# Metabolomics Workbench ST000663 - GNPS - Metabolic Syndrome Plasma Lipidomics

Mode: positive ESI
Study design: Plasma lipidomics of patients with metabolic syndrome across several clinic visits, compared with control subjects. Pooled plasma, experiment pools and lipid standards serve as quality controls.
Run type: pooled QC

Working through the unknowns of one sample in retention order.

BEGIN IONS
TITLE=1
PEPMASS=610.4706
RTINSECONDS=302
111.1181 32
147.0652 37
165.0947 368
184.0727 28
221.0821 76 C12H13O4+
267.0052 67
355.0701 321
400.9802 34
431.3896 999 C29H51O2+ (C6H13NO5 lost)
464.1613 22
490.3038 23
508.2992 92
550.4575 72
593.4474 75
END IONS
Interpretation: Ion C35H64NO7+, likely [M+NH4]+ of C35H60O7; structure open. A better scan would help confirm this. Confidence 0.75.
Structure candidates for C35H60O7 [M+NH4]+, most likely first: Cc1c(C)c2c(c(C)c1OC1OC(CO)C(O)C(O)C1O)CCC(C)(CCCC(C)CCCC(C)CCCC(C)C)O2 33% | Cc1c(C)c2c(c(C)c1OC1OC(C(O)CO)C(O)C1O)CCC(C)(CCCC(C)CCCC(C)CCCC(C)C)O2 4% | other 63%

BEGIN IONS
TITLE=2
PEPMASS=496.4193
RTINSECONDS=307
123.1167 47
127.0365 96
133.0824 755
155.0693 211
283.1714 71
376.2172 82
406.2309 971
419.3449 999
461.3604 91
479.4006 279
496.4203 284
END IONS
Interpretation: Ion formula probably C26H58NO7+. Much of the strong signal is not assigned to this ion.

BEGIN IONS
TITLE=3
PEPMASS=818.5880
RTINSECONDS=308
163.1113 19 C11H15O+
184.0737 251 C5H15NO4P+
219.1748 47 C15H23O+
364.1790 17
470.2270 20
503.2898 17
527.2962 38 C24H48O10P+
632.3395 29
633.3402 35
688.3952 35
689.4011 97
745.4510 45
758.5369 37 C41H77NO9P+ (C3H8O lost)
782.5662 41 C44H81NO8P+ (2 H2O lost)
784.5848 179
800.5800 285 C44H83NO9P+ (H2O lost)
801.5439 40
818.5882 999 C44H85NO10P+ precursor
END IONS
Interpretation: Ion formula probably C44H85NO10P+. Likely class: Glycerophospholipids. Confidence 0.76.

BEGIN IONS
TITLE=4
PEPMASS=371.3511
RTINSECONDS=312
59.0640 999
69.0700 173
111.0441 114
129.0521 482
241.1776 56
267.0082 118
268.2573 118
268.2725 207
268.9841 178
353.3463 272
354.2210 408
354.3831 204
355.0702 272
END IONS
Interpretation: Ion formula probably C23H47O3+. Another ion of the same compound would help confirm this.

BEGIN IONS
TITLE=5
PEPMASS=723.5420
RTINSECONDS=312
146.9816 6
500.4843 8
540.4750 225
550.0228 8
664.4678 317 C36H68NNaO6P+ (C3H9N lost)
723.5416 999 C39H77N2NaO6P+ precursor
END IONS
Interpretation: A weak lead: SM 34:2;O2, C39H77N2O6P, [M+Na]+. Confidence 0.55.

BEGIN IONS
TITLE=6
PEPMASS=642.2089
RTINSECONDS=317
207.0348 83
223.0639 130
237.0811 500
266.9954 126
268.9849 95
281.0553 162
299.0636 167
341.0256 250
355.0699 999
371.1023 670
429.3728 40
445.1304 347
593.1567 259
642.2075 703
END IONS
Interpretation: Reads as siloxane background ion. Confidence 0.95.

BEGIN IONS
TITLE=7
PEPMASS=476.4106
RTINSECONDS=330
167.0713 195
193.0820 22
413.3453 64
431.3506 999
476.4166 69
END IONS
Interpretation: Candidate ion formulas, none certain: C30H54NO3+, score 0.37.

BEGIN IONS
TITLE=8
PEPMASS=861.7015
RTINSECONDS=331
102.1275 272 C6H16N+
184.0731 212 C5H15NO4P+
413.2583 287
413.2767 270 C18H42N2O6P+
414.2689 929
415.2648 101
415.2786 203
470.3612 450
519.4865 113
519.5130 227 C35H67O2+
601.5302 122 C36H74O4P+
774.5593 999
801.4807 188
801.5157 141
843.5790 145
843.5953 96
843.6083 193
844.5415 96
END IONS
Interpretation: Ion formula probably C48H98N2O8P+. Confidence 0.67.

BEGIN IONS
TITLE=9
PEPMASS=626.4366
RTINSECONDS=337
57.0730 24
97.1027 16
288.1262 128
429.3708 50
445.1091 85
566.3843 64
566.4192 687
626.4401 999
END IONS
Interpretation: Precursor loses C2H4O2 to 566.4192. Candidate ion formulas, none certain: C31H65NO9P+, score 0.15.

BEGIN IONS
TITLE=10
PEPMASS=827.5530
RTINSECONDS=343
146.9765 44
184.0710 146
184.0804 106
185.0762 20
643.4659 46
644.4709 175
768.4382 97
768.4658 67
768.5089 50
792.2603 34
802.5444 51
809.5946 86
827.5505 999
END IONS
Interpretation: Ion formula probably C44H80N2O10P+.

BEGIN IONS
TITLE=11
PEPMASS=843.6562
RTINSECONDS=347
59.0633 64
184.0723 177 C5H15NO4P+
703.6013 39
756.5533 999 C42H79NO8P+ (C5H13N lost)
830.5599 26
843.6594 42 C47H92N2O8P+ precursor
END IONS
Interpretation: Ion C47H92N2O8P+, likely [M+NH4]+ of C47H88NO8P; structure open. Confidence 0.81.

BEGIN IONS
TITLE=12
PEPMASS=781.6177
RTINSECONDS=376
86.0967 12
146.9795 15
184.0733 469 C5H15NO4P+
185.0757 11
478.3233 17
576.5127 15
597.4866 16
598.4822 91
721.4973 11
722.4830 122
758.5701 75
759.5615 102
759.6022 19
760.5755 121
761.5844 69
762.5690 14
779.0797 12
781.6176 999 C45H86N2O6P+ precursor
END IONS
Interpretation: A weak lead: SM 40:4;O2, C45H85N2O6P, [M+H]+. Confidence 0.59.

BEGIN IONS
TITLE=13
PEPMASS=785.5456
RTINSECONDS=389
124.9998 39
184.0733 999 C5H15NO4P+
185.0762 223
783.0612 70
END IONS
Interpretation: Ion formula probably C42H78N2O9P+. Confidence 0.77.

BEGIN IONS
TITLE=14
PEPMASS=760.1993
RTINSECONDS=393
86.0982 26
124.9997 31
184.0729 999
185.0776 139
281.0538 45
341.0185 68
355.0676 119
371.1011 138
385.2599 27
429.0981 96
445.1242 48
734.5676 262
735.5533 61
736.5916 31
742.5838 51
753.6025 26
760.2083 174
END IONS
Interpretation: Reads as siloxane background ion. A better scan would help confirm this. Confidence 0.93.

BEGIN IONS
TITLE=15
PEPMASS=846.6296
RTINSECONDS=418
184.0726 204 C5H15NO4P+
185.0769 11
745.5786 7
787.6084 45
788.6060 234 C48H85O6P+•
837.6080 11
846.6328 999 C50H89NO7P+ precursor
END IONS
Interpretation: Ion C50H89NO7P+, likely [M+H]+ of C50H88NO7P; structure open. Confidence 0.82.

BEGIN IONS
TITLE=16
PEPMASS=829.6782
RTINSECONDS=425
124.9952 8
184.0726 247 C5H15NO4P+
185.0788 14
463.3301 14 C23H48N2O5P+
771.6207 19 C45H88O7P+ (C2H6N2 lost)
811.6708 24 C47H92N2O6P+ (H2O lost)
812.6140 229
812.6591 7
813.6257 9
814.6371 9
829.6743 999 C47H94N2O7P+ precursor
END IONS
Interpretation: Ion formula probably C47H94N2O7P+. Confidence 0.65.

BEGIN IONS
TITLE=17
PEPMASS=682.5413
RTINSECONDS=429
81.0745 22
215.1768 37
311.2227 44 C18H31O4+
311.2332 88
337.2480 46
337.2728 731 C21H37O3+
385.2696 73
387.2977 49
647.4854 84
647.5303 63
665.5150 257 C43H69O5+ (NH3 lost)
665.5441 86
682.5397 999 C43H72NO5+ precursor
END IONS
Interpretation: Ion C43H72NO5+, likely [M+NH4]+ of C43H68O5; structure open. A better scan would help confirm this. Confidence 0.86.

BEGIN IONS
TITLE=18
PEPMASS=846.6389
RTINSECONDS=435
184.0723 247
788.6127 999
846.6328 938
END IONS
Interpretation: Ion formula probably C50H89NO7P+. A better scan would help confirm this.

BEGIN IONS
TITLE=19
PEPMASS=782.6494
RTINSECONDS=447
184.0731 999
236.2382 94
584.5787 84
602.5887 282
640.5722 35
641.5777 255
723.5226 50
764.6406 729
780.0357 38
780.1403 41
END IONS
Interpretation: Precursor loses H2O to 764.6406, C6H12O6 to 602.5887.

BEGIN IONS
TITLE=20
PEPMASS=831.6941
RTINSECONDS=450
184.0729 283 C5H15NO4P+
185.0785 6
186.0761 6
465.3435 7
771.5948 6
773.6505 218 C44H90N2O6P+ (C3H6O lost)
813.6899 16
831.6929 999 C47H96N2O7P+ precursor
END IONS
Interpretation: Ion C47H96N2O7P+, likely [M+H]+ of C47H95N2O7P; structure open. A better scan would help confirm this. Confidence 0.73.

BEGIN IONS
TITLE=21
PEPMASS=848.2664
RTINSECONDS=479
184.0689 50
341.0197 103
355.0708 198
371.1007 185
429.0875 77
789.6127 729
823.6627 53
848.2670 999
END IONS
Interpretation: Reads as siloxane background ion. A better scan would help confirm this. Confidence 0.93.

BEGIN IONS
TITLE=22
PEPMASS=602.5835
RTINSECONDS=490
88.1112 34
262.2544 999 C18H32N+
602.5831 438 C40H76NO2+ precursor
END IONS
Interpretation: Probably Cer 40:2;O2, C40H77NO3, as [M+H-H2O]+. A better scan would help confirm this. Confidence 0.77.

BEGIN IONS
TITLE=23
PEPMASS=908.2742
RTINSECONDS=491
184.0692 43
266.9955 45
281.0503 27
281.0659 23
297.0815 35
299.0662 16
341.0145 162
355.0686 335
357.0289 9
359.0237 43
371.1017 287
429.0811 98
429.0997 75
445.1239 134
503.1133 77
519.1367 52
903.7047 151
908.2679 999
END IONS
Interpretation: Reads as siloxane background ion. Confidence 0.95.

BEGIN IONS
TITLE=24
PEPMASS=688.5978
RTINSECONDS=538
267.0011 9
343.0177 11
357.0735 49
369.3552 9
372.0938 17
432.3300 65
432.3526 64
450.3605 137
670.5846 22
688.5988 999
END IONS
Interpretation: Ion formula probably C42H83KNO3+. Another ion of the same compound would help confirm this.

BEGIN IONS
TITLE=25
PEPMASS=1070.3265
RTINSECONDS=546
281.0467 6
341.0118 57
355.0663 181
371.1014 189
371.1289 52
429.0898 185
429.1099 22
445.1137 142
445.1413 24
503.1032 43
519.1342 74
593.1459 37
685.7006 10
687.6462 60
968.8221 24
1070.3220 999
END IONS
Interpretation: Reads as siloxane background ion. Confidence 0.95.
